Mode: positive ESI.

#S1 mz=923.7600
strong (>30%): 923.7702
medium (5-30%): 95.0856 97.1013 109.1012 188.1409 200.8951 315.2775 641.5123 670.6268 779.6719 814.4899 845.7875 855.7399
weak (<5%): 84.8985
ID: Tentative composition C57H102NaO7+. RT 22.5 min.

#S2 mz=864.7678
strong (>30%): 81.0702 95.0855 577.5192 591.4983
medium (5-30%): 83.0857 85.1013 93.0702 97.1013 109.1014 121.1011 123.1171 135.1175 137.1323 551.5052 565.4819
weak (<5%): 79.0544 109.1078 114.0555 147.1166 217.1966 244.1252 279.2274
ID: Tentative composition C53H102NO7+. RT 22.5 min.
Peak assignments: 591.4983: C37H67O5+; 577.5192: C37H69O4+; 565.4819: C35H65O5+; 551.5052: C35H67O4+; 137.1323: C10H17+; 135.1175: C10H15+; 123.1171: C9H15+; 121.1011: C9H13+; 109.1014: C8H13+; 97.1013: C7H13+; 95.0855: C7H11+; 93.0702: C7H9+; 85.1013: C6H13+; 83.0857: C6H11+; 81.0702: C6H9+

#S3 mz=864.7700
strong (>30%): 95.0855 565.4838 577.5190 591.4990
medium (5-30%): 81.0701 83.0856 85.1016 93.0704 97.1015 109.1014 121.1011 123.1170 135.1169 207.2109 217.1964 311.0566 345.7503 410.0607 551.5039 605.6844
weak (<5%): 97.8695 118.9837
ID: Tentative composition C53H102NO7+. RT 22.4 min.
Peak assignments: 591.4990: C37H67O5+; 577.5190: C37H69O4+; 565.4838: C35H65O5+; 551.5039: C35H67O4+; 217.1964: C16H25+; 207.2109: C15H27+; 135.1169: C10H15+; 123.1170: C9H15+; 121.1011: C9H13+; 109.1014: C8H13+; 97.1015: C7H13+; 95.0855: C7H11+; 93.0704: C7H9+; 85.1016: C6H13+; 83.0856: C6H11+; 81.0701: C6H9+

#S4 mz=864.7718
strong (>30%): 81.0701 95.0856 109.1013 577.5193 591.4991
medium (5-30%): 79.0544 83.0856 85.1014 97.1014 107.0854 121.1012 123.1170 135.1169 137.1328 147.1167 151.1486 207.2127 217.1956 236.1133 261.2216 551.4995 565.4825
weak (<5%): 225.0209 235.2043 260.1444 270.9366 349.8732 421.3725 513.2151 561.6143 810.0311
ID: Tentative composition C53H102NO7+. RT 22.6 min.
Peak assignments: 591.4991: C37H67O5+; 577.5193: C37H69O4+; 565.4825: C35H65O5+; 261.2216: C18H29O+; 260.1444: C19H18N+; 236.1133: C9H18NO6+; 217.1956: C16H25+; 151.1486: C11H19+; 147.1167: C11H15+; 137.1328: C10H17+; 135.1169: C10H15+; 123.1170: C9H15+; 121.1012: C9H13+; 109.1013: C8H13+; 107.0854: C8H11+; 97.1014: C7H13+; 95.0856: C7H11+; 85.1014: C6H13+; 83.0856: C6H11+; 81.0701: C6H9+; 79.0544: C6H7+

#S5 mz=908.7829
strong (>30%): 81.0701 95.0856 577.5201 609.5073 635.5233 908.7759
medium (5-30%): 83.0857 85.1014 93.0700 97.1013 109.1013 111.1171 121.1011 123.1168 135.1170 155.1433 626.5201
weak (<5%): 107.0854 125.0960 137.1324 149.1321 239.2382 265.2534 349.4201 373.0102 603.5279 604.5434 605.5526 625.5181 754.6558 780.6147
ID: Low-mass fragments fit 155.1433 C10H19O+, 137.1324 C10H17+, 135.1170 C10H15+, 123.1168 C9H15+, 121.1011 C9H13+, 111.1171 C8H15+, 109.1013 C8H13+, 97.1013 C7H13+, 95.0856 C7H11+, 93.0700 C7H9+, 85.1014 C6H13+, 83.0857 C6H11+, 81.0701 C6H9+. No formula scored well. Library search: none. RT 22.6 min.

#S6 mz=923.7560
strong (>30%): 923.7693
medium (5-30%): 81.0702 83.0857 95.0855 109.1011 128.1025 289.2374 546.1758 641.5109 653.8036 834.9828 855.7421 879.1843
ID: Tentative composition C57H102NaO7+. RT 22.4 min.

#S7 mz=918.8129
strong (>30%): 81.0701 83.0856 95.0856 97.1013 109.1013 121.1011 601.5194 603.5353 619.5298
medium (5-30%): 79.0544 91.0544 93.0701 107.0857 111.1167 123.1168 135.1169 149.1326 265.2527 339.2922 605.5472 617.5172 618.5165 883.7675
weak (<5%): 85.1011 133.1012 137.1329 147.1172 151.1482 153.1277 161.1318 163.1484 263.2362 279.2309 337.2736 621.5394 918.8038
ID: Tentative composition C57H108NO7+. RT 22.4 min.
Peak assignments: 918.8038: C57H108NO7+ precursor; 619.5298: C39H71O5+; 617.5172: C39H69O5+; 603.5353: C39H71O4+; 601.5194: C39H69O4+; 339.2922: C24H37N+•; 337.2736: C21H37O3+; 265.2527: C18H33O+; 263.2362: C18H31O+; 151.1482: C11H19+; 149.1326: C11H17+; 147.1172: C11H15+; 135.1169: C10H15+; 133.1012: C10H13+; 123.1168: C9H15+; 121.1011: C9H13+; 111.1167: C8H15+; 109.1013: C8H13+; 107.0857: C8H11+; 97.1013: C7H13+; 95.0856: C7H11+; 93.0701: C7H9+; 91.0544: C7H7+; 83.0856: C6H11+; 81.0701: C6H9+; 79.0544: C6H7+

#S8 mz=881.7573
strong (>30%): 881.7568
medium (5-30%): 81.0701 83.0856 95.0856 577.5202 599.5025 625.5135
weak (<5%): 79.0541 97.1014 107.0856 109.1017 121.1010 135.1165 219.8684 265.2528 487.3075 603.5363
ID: Likely formula C55H102O6 ([M+Na]+, ion C55H102NaO6+). Class: Glycerolipids. This scan alone may not settle the call. Confidence 0.86. RT 22.5 min.
Peak assignments: 881.7568: C55H102NaO6+ precursor; 265.2528: C18H33O+; 135.1165: C10H15+; 121.1010: C9H13+; 109.1017: C8H13+; 107.0856: C8H11+; 97.1014: C7H13+; 95.0856: C7H11+; 83.0856: C6H11+; 81.0701: C6H9+; 79.0541: C6H7+

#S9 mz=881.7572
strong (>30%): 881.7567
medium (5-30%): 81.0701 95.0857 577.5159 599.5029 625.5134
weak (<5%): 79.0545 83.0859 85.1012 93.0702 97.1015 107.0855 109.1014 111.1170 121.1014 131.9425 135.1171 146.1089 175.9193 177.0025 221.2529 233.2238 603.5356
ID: Likely formula C55H102O6 ([M+Na]+, ion C55H102NaO6+). Class: Glycerolipids. Confidence 0.88. RT 22.3 min.
Peak assignments: 881.7567: C55H102NaO6+ precursor; 577.5159: C35H70NaO4+; 146.1089: C11H14+•; 135.1171: C10H15+; 121.1014: C9H13+; 111.1170: C8H15+; 109.1014: C8H13+; 107.0855: C8H11+; 97.1015: C7H13+; 95.0857: C7H11+; 93.0702: C7H9+; 85.1012: C6H13+; 83.0859: C6H11+; 81.0701: C6H9+; 79.0545: C6H7+

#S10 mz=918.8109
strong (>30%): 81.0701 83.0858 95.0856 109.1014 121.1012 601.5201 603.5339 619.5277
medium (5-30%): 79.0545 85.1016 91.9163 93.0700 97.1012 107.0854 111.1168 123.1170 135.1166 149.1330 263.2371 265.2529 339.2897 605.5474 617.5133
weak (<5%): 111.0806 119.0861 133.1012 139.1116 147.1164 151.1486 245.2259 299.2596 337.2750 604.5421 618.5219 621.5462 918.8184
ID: Tentative composition C57H108NO7+. RT 22.5 min.
Peak assignments: 918.8184: C57H108NO7+ precursor; 621.5462: C39H73O5+; 619.5277: C39H71O5+; 617.5133: C39H69O5+; 603.5339: C39H71O4+; 601.5201: C39H69O4+; 339.2897: C21H39O3+; 299.2596: C18H35O3+; 265.2529: C18H33O+; 263.2371: C18H31O+; 245.2259: C18H29+; 149.1330: C11H17+; 147.1164: C11H15+; 135.1166: C10H15+; 133.1012: C10H13+; 123.1170: C9H15+; 121.1012: C9H13+; 119.0861: C9H11+; 111.1168: C8H15+; 109.1014: C8H13+; 107.0854: C8H11+; 97.1012: C7H13+; 95.0856: C7H11+; 93.0700: C7H9+; 85.1016: C6H13+; 83.0858: C6H11+; 81.0701: C6H9+; 79.0545: C6H7+

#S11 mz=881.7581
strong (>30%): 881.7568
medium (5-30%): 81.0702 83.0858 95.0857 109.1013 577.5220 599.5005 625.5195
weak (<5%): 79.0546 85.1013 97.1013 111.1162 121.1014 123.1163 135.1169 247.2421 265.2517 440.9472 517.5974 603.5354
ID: Likely formula C55H102O6 ([M+Na]+, ion C55H102NaO6+). Class: Glycerolipids. This scan alone may not settle the call. Confidence 0.81. RT 22.4 min.
Peak assignments: 881.7568: C55H102NaO6+ precursor; 625.5195: C39H70NaO4+; 599.5005: C37H68NaO4+; 577.5220: C37H69O4+; 247.2421: C18H31+; 135.1169: C10H15+; 123.1163: C9H15+; 121.1014: C9H13+; 111.1162: C8H15+; 109.1013: C8H13+; 97.1013: C7H13+; 95.0857: C7H11+; 85.1013: C6H13+; 83.0858: C6H11+; 81.0702: C6H9+; 79.0546: C6H7+

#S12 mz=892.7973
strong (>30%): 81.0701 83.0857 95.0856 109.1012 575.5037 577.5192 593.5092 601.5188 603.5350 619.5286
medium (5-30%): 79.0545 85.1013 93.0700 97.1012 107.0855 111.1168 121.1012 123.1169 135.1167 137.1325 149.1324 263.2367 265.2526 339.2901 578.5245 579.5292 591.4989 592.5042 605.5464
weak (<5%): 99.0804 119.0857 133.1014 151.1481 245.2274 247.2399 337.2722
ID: Likely formula C55H102O7 ([M+NH4]+, ion C55H106NO7+). Class: Glycerolipids. Confidence 0.94. RT 22.6 min.
Peak assignments: 619.5286: C39H71O5+; 603.5350: C39H71O4+; 591.4989: C37H67O5+; 577.5192: C37H69O4+; 575.5037: C37H67O4+; 339.2901: C21H39O3+; 337.2722: C21H37O3+; 265.2526: C18H33O+; 263.2367: C18H31O+; 245.2274: C18H29+; 151.1481: C11H19+; 149.1324: C11H17+; 137.1325: C10H17+; 135.1167: C10H15+; 133.1014: C10H13+; 123.1169: C9H15+; 121.1012: C9H13+; 119.0857: C9H11+; 111.1168: C8H15+; 109.1012: C8H13+; 107.0855: C8H11+; 97.1012: C7H13+; 95.0856: C7H11+; 93.0700: C7H9+; 85.1013: C6H13+; 83.0857: C6H11+; 81.0701: C6H9+; 79.0545: C6H7+

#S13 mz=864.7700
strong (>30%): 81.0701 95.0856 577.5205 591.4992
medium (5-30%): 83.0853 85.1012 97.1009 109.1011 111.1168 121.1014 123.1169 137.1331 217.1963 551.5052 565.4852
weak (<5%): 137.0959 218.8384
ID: Tentative composition C53H102NO7+. RT 22.4 min.
Peak assignments: 591.4992: C37H67O5+; 577.5205: C37H69O4+; 565.4852: C35H65O5+; 551.5052: C35H67O4+; 217.1963: C16H25+; 137.1331: C10H17+; 137.0959: C9H13O+; 123.1169: C9H15+; 121.1014: C9H13+; 111.1168: C8H15+; 109.1011: C8H13+; 97.1009: C7H13+; 95.0856: C7H11+; 85.1012: C6H13+; 83.0853: C6H11+; 81.0701: C6H9+

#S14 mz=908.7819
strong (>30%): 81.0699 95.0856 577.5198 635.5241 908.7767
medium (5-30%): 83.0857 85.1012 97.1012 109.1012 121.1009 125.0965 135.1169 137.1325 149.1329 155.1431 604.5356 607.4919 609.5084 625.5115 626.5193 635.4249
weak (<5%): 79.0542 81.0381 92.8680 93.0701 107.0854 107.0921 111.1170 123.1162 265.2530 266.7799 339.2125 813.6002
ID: Tentative composition C57H104NaO6+. RT 22.5 min.

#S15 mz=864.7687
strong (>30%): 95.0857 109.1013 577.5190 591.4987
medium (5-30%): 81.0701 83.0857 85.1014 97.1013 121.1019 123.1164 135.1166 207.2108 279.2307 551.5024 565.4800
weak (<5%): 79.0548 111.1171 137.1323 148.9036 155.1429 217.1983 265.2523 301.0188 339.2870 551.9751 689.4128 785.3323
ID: Tentative composition C53H102NO7+. RT 22.6 min.
Peak assignments: 591.4987: C37H67O5+; 577.5190: C37H69O4+; 565.4800: C35H65O5+; 551.5024: C35H67O4+; 279.2307: C18H31O2+; 207.2108: C15H27+; 155.1429: C10H19O+; 135.1166: C10H15+; 123.1164: C9H15+; 121.1019: C9H13+; 109.1013: C8H13+; 97.1013: C7H13+; 95.0857: C7H11+; 85.1014: C6H13+; 83.0857: C6H11+; 81.0701: C6H9+; 79.0548: C6H7+

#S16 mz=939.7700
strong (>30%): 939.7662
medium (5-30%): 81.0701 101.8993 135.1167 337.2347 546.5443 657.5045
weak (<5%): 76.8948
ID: Tentative composition C57H104NaO8+. RT 22.4 min.
Peak assignments: 939.7662: C57H104NaO8+ precursor; 657.5045: C39H70NaO6+; 337.2347: C18H34NaO4+; 135.1167: C10H15+; 81.0701: C6H9+

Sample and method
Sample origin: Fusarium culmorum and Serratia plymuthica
Acquired on: Q-Exactive
Preparation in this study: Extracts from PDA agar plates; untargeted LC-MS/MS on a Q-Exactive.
This injection: treatment: co-culture interaction zone; medium: PDA agar
Study: Fusarium - Serratia Interaction
Keywords: Fusarium, Serratia, Microbial Interaction, Non-targted Metabolomics
